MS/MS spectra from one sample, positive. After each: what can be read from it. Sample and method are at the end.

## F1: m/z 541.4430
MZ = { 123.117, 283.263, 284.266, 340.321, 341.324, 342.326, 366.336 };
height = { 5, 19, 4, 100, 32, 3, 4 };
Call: Fragments with one fitting formula: 123.117 C9H15+. Ranked ion formulas (unconfirmed): C31H61N2O3S+ 0.10. Eluted at 5.8 min.

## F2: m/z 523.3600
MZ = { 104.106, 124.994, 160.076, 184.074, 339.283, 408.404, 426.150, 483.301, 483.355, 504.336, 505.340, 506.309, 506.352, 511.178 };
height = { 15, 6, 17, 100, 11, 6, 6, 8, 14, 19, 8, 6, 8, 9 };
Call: Best ion formula, uncertain: C26H53NO7P+. The selected precursor is its M+1 isotope peak. (p = 0.68). Eluted at 6.2 min.

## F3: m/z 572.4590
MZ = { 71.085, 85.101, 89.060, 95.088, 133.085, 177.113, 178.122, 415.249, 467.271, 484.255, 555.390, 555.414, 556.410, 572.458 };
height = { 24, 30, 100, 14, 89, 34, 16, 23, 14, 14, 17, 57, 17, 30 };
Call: Fragments with one fitting formula: 89.060 C4H9O2+, 85.101 C6H13+, 71.085 C5H11+. Eluted at 6.1 min.

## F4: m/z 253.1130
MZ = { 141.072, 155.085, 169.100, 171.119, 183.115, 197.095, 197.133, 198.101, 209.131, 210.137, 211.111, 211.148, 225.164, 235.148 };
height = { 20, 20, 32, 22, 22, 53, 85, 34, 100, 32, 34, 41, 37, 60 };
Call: No confident match or formula. Eluted at 6.5 min.

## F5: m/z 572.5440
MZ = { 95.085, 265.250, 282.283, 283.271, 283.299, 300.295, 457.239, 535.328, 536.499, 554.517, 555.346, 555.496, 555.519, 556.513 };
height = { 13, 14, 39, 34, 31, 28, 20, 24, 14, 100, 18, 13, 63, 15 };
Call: Mass differences fit NH3 to 555.519. Fragments with one fitting formula: 95.085 C7H11+. Eluted at 6.7 min.

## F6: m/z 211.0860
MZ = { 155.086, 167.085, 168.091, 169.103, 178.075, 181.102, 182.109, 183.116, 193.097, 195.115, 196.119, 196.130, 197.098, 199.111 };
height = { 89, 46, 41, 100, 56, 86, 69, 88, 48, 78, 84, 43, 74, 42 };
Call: Fragments with one fitting formula: 155.086 C12H11+. Eluted at 6.5 min.

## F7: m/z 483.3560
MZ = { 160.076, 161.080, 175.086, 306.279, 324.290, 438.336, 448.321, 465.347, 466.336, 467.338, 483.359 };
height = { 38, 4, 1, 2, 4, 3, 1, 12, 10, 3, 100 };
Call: Mass differences fit H2O to 465.347. Ranked ion formulas (unconfirmed): C28H48N2NaO3+ 0.25. Eluted at 6.2 min.

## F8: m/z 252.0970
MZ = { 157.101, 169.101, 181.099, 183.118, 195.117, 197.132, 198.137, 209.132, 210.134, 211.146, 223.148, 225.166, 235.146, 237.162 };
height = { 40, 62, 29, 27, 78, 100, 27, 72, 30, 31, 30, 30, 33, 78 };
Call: Unassigned. Eluted at 6.4 min.

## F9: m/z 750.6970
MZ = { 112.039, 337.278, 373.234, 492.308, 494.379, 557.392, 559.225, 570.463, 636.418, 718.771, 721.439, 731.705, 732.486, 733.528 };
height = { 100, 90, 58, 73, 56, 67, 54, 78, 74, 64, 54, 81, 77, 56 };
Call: Best ion formula, uncertain: C47H92NO5+. Eluted at 6.3 min.

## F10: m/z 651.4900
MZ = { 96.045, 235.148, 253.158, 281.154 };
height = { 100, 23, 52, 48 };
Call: Best ion formula, uncertain: C44H63N2O2+. (p = 0.71). Eluted at 5.9 min.
Peak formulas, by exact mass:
  281.154: C19H21O2+
  253.158: C18H21O+
  235.148: C18H19+
  96.045: C5H6NO+

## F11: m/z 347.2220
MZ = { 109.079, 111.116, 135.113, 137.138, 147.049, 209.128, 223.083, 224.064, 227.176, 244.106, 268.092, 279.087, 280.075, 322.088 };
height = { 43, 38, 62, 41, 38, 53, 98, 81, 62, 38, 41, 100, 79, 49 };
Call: Best ion formula, uncertain: C21H31O4+. A better scan would help confirm this. Some main peaks are unassigned, so the spectrum may be mixed. Eluted at 6.8 min.

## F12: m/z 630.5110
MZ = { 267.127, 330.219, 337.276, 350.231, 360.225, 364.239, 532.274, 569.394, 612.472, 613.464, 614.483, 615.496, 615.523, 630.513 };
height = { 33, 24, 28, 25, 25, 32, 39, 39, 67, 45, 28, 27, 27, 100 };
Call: Best ion formula, uncertain: C39H68NO5+. Eluted at 6.4 min.

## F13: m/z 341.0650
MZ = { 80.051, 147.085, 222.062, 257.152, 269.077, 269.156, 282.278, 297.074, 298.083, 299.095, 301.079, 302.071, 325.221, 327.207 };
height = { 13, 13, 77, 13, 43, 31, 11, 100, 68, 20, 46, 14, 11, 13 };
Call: Mass differences fit CO2 to 297.074. Eluted at 7.0 min.

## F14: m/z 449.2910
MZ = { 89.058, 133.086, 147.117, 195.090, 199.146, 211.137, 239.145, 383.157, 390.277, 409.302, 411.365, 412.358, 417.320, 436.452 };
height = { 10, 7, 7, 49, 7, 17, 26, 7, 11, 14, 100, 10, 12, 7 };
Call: Fragments with one fitting formula: 147.117 C11H15+, 133.086 C6H13O3+. Eluted at 7.1 min.

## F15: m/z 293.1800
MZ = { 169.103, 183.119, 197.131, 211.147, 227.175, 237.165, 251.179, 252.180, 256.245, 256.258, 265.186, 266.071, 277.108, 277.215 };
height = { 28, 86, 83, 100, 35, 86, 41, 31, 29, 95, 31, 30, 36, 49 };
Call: Unknown. Eluted at 7.0 min.

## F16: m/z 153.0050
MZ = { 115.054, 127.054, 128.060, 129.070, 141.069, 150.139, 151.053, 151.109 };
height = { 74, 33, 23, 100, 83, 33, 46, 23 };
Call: No annotation. Eluted at 6.5 min.

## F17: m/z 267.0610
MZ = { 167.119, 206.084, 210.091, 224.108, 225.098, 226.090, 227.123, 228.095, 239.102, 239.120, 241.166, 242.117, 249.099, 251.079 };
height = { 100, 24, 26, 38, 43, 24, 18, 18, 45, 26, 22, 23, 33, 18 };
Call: No confident match or formula. Eluted at 5.6 min.

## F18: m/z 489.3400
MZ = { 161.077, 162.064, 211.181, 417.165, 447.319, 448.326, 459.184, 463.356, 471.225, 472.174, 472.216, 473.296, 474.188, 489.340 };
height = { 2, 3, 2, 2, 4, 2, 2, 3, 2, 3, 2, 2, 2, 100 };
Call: Best ion formula, uncertain: C24H50NaO8+. Another ion of the same compound would help confirm this. Eluted at 6.1 min.

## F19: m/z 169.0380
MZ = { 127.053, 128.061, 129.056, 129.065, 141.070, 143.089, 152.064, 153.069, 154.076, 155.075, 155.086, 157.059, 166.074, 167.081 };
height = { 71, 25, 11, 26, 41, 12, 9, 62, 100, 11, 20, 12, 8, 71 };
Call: No annotation. Eluted at 6.5 min.

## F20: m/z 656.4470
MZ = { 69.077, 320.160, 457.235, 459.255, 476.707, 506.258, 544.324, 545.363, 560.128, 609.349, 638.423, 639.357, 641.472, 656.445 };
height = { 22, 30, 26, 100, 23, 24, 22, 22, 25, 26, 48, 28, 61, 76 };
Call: Best ion formula, uncertain: C44H59NNaO2+. Another ion of the same compound would help confirm this. Eluted at 5.9 min.

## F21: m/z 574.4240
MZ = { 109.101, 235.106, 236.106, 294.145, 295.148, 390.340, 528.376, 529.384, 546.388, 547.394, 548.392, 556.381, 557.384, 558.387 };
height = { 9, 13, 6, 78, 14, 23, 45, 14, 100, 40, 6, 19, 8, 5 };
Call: Fragments with one fitting formula: 109.101 C8H13+. Eluted at 6.4 min.

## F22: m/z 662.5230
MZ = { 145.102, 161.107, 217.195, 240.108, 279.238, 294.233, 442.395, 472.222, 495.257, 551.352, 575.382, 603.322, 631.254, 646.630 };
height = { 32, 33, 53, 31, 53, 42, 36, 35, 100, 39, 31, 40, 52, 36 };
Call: Fragments with one fitting formula: 145.102 C11H13+. Eluted at 6.7 min.

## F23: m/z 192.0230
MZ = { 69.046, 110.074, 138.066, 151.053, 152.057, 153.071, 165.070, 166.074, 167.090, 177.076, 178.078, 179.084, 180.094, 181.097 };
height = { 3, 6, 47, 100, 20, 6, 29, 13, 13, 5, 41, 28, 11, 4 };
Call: Unknown. Eluted at 6.5 min.

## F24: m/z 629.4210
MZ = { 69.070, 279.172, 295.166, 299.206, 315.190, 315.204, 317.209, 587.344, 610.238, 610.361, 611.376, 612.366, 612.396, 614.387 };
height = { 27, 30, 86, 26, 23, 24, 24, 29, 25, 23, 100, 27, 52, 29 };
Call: Mass differences fit NH3 to 612.396. Fragments with one fitting formula: 69.070 C5H9+. Eluted at 5.8 min.

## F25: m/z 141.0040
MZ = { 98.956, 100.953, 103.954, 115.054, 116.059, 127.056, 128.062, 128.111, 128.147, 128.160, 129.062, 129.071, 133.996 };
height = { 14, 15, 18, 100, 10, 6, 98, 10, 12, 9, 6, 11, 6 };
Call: Mass differences fit C3H6 to 98.956. Eluted at 6.5 min.

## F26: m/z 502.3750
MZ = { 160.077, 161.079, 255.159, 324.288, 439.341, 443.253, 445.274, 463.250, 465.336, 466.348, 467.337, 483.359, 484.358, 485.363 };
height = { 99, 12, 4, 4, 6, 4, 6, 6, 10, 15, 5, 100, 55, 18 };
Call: Best ion formula, uncertain: C30H49N2O4+. The selected precursor is its M+1 isotope peak. (p = 0.69). Eluted at 6.2 min.

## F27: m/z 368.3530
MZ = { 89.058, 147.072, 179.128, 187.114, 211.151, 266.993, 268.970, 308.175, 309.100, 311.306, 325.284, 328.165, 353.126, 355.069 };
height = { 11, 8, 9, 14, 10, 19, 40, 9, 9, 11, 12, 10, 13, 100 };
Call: Best ion formula, uncertain: C23H46NO2+. A better scan would help confirm this. Eluted at 7.1 min.

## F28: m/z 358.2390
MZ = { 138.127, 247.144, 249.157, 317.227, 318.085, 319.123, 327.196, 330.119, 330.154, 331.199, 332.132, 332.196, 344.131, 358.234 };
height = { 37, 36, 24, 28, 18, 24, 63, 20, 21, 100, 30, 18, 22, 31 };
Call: Mass differences fit CH5N to 327.196. Fragments with one fitting formula: 138.127 C9H16N+. Eluted at 5.6 min.

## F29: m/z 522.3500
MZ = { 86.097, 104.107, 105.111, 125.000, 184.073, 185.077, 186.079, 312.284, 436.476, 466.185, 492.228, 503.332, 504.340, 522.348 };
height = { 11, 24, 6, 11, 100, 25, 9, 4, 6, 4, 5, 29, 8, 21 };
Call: Fragments with one fitting formula: 104.107 C5H14NO+, 86.097 C5H12N+. Eluted at 5.8 min.

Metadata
Organism: Lecanicillium psalliotae
Mass spectrometer: Xevo TQ MS
Medium: coffee
Strain: H35
Project: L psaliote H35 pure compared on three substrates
